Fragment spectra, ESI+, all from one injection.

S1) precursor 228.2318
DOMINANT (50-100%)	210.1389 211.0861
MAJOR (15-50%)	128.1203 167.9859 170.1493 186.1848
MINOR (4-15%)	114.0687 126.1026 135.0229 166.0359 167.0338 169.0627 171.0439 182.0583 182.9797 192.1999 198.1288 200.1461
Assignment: Tentative composition C14H30NO+. This scan alone may not settle the call. It comes off at 81.6 min.

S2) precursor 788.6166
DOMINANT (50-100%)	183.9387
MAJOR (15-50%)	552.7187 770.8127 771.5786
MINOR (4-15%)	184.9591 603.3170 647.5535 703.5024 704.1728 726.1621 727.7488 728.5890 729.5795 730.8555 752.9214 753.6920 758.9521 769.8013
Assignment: Tentative composition C44H87NO8P+. This scan alone may not settle the call. It comes off at 81.5 min.

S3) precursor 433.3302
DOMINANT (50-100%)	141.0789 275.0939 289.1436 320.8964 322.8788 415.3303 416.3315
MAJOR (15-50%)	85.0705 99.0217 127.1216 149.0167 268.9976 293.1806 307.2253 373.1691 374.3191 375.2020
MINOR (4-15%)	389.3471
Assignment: Tentative composition C27H45O4+. Some main peaks are unassigned, so the spectrum may be mixed. It comes off at 82.8 min.

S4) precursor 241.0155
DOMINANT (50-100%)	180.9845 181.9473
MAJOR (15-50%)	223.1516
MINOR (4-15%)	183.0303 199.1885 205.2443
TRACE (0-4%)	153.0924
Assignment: Likely inorganic or metal-containing ion. This scan alone may not settle the call. It comes off at 82.0 min.

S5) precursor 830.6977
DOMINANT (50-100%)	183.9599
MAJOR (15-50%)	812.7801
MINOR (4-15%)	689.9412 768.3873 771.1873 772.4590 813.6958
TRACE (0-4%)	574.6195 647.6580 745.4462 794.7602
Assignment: Tentative composition C48H97NO7P+. Some main peaks are unassigned, so the spectrum may be mixed. It comes off at 82.5 min.

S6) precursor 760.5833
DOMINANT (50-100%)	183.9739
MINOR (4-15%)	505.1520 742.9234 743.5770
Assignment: Tentative composition C42H83NO8P+. This scan alone may not settle the call. Some main peaks are unassigned, so the spectrum may be mixed. It comes off at 81.9 min.

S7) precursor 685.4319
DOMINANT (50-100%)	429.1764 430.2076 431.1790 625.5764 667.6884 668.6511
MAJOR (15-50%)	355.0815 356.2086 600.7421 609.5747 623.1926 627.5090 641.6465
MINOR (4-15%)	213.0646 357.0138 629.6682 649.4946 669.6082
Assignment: The ion is C42H63NaO4P+. This ion alone may not settle the call. It comes off at 81.8 min.

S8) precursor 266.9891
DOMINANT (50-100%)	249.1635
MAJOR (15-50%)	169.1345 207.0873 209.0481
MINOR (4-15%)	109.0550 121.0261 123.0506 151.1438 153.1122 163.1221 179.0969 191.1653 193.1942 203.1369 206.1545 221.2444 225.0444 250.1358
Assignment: Likely inorganic or metal-containing ion. This scan alone may not settle the call. It comes off at 82.2 min.

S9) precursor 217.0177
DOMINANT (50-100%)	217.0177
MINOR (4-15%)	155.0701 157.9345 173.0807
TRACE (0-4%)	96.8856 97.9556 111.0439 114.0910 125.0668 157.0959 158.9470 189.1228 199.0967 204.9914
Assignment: By mass alone: 111.0439 C6H7O2+. It comes off at 83.0 min.

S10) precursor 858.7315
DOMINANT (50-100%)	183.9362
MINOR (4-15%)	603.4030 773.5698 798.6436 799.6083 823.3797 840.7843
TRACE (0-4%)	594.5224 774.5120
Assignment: Tentative composition C50H101NO7P+. This ion alone may not settle the call. It comes off at 82.8 min.

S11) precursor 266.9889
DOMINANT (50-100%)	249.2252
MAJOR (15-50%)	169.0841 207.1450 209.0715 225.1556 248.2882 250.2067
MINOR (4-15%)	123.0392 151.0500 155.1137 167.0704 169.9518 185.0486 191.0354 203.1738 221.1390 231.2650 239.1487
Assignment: Likely inorganic or metal-containing ion. This scan alone may not settle the call. It comes off at 83.2 min.

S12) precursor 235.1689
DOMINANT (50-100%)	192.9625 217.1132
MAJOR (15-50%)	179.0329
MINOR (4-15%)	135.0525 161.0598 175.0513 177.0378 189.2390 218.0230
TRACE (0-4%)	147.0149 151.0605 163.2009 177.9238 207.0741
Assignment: Tentative composition C15H23O2+. This scan alone may not settle the call. Some main peaks are unassigned, so the spectrum may be mixed. It comes off at 82.4 min.

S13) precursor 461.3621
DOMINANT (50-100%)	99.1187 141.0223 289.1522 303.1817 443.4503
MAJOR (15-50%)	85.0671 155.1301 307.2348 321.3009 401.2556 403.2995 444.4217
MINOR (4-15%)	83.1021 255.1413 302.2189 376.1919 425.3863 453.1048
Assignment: Tentative composition C29H49O4+. This scan alone may not settle the call. Some main peaks are unassigned, so the spectrum may be mixed. It comes off at 82.3 min.

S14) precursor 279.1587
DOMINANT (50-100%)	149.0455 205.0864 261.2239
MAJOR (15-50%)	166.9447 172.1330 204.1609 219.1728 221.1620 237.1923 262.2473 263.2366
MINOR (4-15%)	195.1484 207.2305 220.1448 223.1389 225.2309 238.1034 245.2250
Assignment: Tentative composition C16H23O4+. Some main peaks are unassigned, so the spectrum may be mixed. It comes off at 81.6 min.

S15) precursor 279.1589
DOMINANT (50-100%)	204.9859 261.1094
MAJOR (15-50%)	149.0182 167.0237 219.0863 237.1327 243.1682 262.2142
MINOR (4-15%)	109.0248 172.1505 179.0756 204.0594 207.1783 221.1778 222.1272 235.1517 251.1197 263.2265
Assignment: The ion is C16H23O4+. This scan alone may not settle the call. Some main peaks are unassigned, so the spectrum may be mixed. It comes off at 82.7 min.

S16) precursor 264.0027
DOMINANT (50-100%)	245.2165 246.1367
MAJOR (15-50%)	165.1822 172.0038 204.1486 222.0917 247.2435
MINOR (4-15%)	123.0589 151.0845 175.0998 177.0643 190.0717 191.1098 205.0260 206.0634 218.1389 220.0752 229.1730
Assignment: Likely inorganic or metal-containing ion. This scan alone may not settle the call. It comes off at 82.4 min.

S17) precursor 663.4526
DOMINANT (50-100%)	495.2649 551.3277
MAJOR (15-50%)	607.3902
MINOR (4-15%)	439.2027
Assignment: [M+H]+ of C42H63O4P; best candidate, uncertain: Tris(2,4-di-tert-butylphenyl)phosphate, CC(C)(C)c1ccc(OP(=O)(Oc2ccc(C(C)(C)C)cc2C(C)(C)C)Oc2ccc(C(C)(C)C)cc2C(C)(C)C)c(C(C)(C)C)c1. It comes off at 82.6 min.
Peaks:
- 439.2027: C26H32O4P+
- 495.2649: C30H40O4P+ loss of C12H24
- 551.3277: C34H48O4P+ loss of C8H16
- 607.3902: C38H56O4P+ loss of C4H8
Structure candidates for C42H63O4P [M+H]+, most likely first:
- 54% Tris(2,4-di-tert-butylphenyl)phosphate, CC(C)(C)c1ccc(OP(=O)(Oc2ccc(C(C)(C)C)cc2C(C)(C)C)Oc2ccc(C(C)(C)C)cc2C(C)(C)C)c(C(C)(C)C)c1
- 4% tris(3,5-ditert-butylphenyl) phosphate, CC(C)(C)c1cc(OP(=O)(Oc2cc(C(C)(C)C)cc(C(C)(C)C)c2)Oc2cc(C(C)(C)C)cc(C(C)(C)C)c2)cc(C(C)(C)C)c1
- 42% none of these

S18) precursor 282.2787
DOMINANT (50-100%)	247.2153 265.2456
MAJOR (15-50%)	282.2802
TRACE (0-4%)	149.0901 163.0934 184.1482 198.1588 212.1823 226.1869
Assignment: Tentative composition C18H36NO+. Some main peaks are unassigned, so the spectrum may be mixed. It comes off at 82.9 min.

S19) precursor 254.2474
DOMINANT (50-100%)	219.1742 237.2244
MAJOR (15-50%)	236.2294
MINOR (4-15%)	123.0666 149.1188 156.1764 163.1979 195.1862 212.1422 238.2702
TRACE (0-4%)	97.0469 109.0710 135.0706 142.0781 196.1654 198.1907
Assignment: The ion is C16H32NO+. This scan alone may not settle the call. It comes off at 81.9 min.

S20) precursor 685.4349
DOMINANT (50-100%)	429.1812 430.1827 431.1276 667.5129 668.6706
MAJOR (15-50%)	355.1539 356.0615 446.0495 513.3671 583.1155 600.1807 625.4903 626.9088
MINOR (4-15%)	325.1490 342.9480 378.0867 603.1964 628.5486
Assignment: The ion is C42H63NaO4P+. This ion alone may not settle the call. It comes off at 82.9 min.

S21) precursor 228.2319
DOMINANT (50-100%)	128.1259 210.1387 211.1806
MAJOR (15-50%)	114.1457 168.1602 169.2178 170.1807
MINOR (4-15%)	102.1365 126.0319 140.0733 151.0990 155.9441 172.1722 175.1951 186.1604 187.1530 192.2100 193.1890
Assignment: Tentative composition C14H30NO+. This scan alone may not settle the call. It comes off at 82.6 min.

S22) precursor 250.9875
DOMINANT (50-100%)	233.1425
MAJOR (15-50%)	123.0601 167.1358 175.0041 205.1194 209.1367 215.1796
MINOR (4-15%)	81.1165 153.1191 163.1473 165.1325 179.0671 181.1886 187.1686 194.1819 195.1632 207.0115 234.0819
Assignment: Likely inorganic or metal-containing ion. This scan alone may not settle the call. It comes off at 82.7 min.

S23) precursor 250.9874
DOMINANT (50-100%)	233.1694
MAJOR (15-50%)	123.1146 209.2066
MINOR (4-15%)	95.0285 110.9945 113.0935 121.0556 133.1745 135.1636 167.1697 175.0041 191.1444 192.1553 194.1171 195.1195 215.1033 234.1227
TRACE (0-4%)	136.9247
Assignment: Likely inorganic or metal-containing ion. This scan alone may not settle the call. It comes off at 81.7 min.

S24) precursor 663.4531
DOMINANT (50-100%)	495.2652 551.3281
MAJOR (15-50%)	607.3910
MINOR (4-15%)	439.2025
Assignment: [M+H]+ of C42H63O4P; best candidate, uncertain: Tris(2,4-di-tert-butylphenyl)phosphate, CC(C)(C)c1ccc(OP(=O)(Oc2ccc(C(C)(C)C)cc2C(C)(C)C)Oc2ccc(C(C)(C)C)cc2C(C)(C)C)c(C(C)(C)C)c1. It comes off at 81.6 min.
Peaks:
- 439.2025: C26H32O4P+
- 495.2652: C30H40O4P+ loss of C12H24
- 551.3281: C34H48O4P+ loss of C8H16
- 607.3910: C38H56O4P+ loss of C4H8
Structure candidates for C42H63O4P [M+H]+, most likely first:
- 54% Tris(2,4-di-tert-butylphenyl)phosphate, CC(C)(C)c1ccc(OP(=O)(Oc2ccc(C(C)(C)C)cc2C(C)(C)C)Oc2ccc(C(C)(C)C)cc2C(C)(C)C)c(C(C)(C)C)c1
- 4% tris(3,5-ditert-butylphenyl) phosphate, CC(C)(C)c1cc(OP(=O)(Oc2cc(C(C)(C)C)cc(C(C)(C)C)c2)Oc2cc(C(C)(C)C)cc(C(C)(C)C)c2)cc(C(C)(C)C)c1
- 42% none of these

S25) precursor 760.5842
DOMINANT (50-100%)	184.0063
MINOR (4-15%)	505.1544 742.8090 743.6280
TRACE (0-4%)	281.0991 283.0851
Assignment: Tentative composition C42H83NO8P+. It comes off at 82.9 min.

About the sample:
Organism or sample type: Homo sapiens
Instrument: LTQ Orbitrap Velos
Sample metadata: material: Calu-3 2B4 cells; time: 12 hours; treatment: MERS-CoV delta35 mutant infection; method: lipidomics, positive mode
Study: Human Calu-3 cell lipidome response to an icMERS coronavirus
